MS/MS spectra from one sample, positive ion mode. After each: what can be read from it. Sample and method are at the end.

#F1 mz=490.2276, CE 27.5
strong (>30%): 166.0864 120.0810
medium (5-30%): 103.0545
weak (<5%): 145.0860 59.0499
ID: Candidate ion formulas, none certain: C22H36NO11+ (70% of fragment height). Top candidate: [M+NH4]+ of C22H32O11. Assuming C22H36NO11+: main product ions: 166.0864 C9H12NO2+, 145.0860 C7H13O3+, 103.0545 C8H7+. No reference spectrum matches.

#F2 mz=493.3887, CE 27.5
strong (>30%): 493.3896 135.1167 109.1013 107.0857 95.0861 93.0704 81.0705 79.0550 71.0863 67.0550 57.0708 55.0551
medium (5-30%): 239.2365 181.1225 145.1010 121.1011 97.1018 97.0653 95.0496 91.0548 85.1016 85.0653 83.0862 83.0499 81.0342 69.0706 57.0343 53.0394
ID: Main product ions: 67.0550 C5H7+, 57.0708 C4H9+. Best ion formula, uncertain: C30H53O5+.

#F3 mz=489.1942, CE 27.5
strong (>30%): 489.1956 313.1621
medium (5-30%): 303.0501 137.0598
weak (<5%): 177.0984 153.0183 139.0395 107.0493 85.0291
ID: Neutral losses: C6H8O6 to 313.1621. Low-mass fragments fit 137.0598 C8H9O2+. No formula scored well. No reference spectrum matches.

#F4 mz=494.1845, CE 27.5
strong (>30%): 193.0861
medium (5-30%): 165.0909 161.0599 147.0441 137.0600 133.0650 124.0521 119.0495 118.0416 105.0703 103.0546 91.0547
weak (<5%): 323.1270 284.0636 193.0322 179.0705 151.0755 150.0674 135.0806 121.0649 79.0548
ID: Low-mass fragments fit 137.0600 C8H9O2+, 105.0703 C8H9+, 91.0547 C7H7+. Candidate ion formulas, none certain: C24H32NO8S+ (96% of fragment height). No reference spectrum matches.

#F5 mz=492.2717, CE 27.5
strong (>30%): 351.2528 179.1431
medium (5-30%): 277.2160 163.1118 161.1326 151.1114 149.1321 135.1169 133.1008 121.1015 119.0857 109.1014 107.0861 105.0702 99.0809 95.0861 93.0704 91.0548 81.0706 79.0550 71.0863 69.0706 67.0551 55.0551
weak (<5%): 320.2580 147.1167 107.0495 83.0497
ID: Neutral losses: C2H8NO4P to 351.2528. Best ion formula, uncertain: C23H43NO8P+. Class: Glycerophospholipids. Estimated probability 0.78.

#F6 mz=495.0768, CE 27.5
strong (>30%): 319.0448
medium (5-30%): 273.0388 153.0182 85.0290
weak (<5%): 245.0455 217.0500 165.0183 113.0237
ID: Neutral losses: C6H8O6 to 319.0448. Tentatively Myricetin 3-glucuronide, O=C(O)C1OC(Oc2c(-c3cc(O)c(O)c(O)c3)oc3cc(O)cc(O)c3c2=O)C(O)C(O)C1O or a related isomer (C21H18O14, [M+H]+). Class: Flavonoids. Estimated probability 0.65.
Ranked candidates for C21H18O14 [M+H]+: Myricetin 3-glucuronide, O=C(O)C1OC(Oc2c(-c3cc(O)c(O)c(O)c3)oc3cc(O)cc(O)c3c2=O)C(O)C(O)C1O, p=0.65; something else, p=0.35

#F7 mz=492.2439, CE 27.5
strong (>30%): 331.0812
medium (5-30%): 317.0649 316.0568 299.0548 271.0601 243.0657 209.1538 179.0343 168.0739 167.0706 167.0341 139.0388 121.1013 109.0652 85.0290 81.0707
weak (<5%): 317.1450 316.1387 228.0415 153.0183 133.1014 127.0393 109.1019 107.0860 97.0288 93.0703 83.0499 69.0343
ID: Best ion formula, uncertain: C22H38NO11+. Much of the strong signal is not assigned to this ion.

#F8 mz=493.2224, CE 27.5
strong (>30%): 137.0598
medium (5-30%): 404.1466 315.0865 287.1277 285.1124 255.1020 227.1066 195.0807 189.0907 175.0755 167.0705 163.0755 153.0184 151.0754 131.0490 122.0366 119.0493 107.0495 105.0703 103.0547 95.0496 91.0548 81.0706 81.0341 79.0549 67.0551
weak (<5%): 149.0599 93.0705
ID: Best ion formula, uncertain: C29H33O7+. Estimated probability 0.81.

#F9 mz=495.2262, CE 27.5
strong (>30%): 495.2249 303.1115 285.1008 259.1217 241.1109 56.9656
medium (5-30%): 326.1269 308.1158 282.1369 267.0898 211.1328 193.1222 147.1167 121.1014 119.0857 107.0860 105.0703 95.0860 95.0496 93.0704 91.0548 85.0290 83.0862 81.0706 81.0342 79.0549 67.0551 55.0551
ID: Low-mass fragments fit 105.0703 C8H9+, 93.0704 C7H9+, 91.0548 C7H7+. Commonly read as 91.0548 (benzyl or tropylium), though other structures fit. No formula scored well. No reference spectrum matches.

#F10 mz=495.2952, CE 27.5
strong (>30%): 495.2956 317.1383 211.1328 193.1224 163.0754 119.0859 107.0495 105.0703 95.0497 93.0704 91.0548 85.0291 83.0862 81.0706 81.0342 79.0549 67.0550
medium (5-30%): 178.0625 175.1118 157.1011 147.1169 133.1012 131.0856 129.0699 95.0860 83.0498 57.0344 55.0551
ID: Best ion formula, uncertain: C27H43O8+. Estimated probability 0.83.

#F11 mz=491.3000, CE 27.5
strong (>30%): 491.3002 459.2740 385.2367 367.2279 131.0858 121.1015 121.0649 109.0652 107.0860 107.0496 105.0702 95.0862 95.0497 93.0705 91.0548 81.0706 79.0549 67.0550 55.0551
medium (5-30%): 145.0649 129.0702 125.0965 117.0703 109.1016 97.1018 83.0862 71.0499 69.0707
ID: Neutral losses: CH4O to 459.2740. Best ion formula, uncertain: C28H43O7+. Estimated probability 0.56.

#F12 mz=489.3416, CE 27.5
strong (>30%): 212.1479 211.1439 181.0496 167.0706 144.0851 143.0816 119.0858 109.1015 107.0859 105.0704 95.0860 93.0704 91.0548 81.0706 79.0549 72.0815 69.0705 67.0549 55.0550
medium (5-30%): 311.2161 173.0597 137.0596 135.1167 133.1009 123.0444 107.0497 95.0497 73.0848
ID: Low-mass fragments fit 167.0706 C9H11O3+, 143.0816 C6H11N2O2+, 95.0860 C7H11+. No formula scored well. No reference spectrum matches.

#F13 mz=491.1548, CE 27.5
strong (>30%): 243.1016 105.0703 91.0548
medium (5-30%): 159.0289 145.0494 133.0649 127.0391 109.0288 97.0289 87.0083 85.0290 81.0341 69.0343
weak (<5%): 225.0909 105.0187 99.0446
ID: Main product ions: 243.1016 C15H15O3+, 105.0703 C8H9+, 91.0548 C7H7+, 85.0290 C4H5O2+. Best ion formula, uncertain: C24H27O11+. Estimated probability 0.89.

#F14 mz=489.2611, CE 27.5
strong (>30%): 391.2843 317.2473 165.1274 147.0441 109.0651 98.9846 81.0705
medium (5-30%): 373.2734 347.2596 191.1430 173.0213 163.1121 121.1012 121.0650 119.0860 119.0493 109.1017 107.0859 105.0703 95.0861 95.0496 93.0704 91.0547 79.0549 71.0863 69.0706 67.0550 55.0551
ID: Neutral losses: H3PO4 to 391.2843. Low-mass fragments fit 165.1274 C11H17O+, 109.0651 C7H9O+, 95.0861 C7H11+. Candidate ion formulas, none certain: C24H42O8P+ (82% of fragment height). Top candidate: [M+H]+ of C24H41O8P. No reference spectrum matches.

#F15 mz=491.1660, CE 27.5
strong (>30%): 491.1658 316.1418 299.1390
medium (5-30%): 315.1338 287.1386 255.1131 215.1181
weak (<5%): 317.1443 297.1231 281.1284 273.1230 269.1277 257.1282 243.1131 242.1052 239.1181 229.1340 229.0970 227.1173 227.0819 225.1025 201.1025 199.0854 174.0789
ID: Likely metal adduct ion. Estimated probability 0.52.

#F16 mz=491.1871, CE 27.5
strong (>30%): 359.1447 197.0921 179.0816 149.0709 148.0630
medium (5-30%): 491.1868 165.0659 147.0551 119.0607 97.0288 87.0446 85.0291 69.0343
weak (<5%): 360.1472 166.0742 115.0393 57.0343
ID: Neutral losses: C5H8O4 to 359.1447. Best ion formula, uncertain: C20H31N2O12+. Estimated probability 0.51.

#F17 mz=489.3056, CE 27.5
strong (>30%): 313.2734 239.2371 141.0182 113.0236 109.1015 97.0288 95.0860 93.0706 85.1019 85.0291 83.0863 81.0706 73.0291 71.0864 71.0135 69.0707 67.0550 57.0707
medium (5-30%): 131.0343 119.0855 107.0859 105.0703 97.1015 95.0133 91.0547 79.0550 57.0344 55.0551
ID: Neutral losses: C6H8O6 to 313.2734. Fragment formulas: 313.2734 C19H37O3+, 95.0860 C7H11+, 81.0706 C6H9+, 57.0707 C4H9+. Best ion formula, uncertain: C25H45O9+. Estimated probability 0.81.

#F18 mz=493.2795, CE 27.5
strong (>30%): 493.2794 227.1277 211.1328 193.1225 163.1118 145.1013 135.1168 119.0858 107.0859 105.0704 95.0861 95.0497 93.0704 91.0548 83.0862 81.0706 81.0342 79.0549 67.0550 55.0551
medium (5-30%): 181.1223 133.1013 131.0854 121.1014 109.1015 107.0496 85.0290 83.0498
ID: Best ion formula, uncertain: C27H41O8+. Estimated probability 0.81.

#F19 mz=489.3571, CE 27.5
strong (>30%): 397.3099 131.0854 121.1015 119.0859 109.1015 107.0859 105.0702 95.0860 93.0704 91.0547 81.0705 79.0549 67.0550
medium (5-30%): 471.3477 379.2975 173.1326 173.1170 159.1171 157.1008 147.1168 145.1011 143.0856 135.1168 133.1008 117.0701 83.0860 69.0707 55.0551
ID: Neutral losses: H2O to 471.3477. Low-mass fragments fit 109.1015 C8H13+, 95.0860 C7H11+, 93.0704 C7H9+. No formula scored well. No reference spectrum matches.

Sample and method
Study organism: Indigofera bungeana
MS platform: Q Exactive
Data set: Reference metabolome of Indigofera bungeana, several tissues, redundant spectra removed
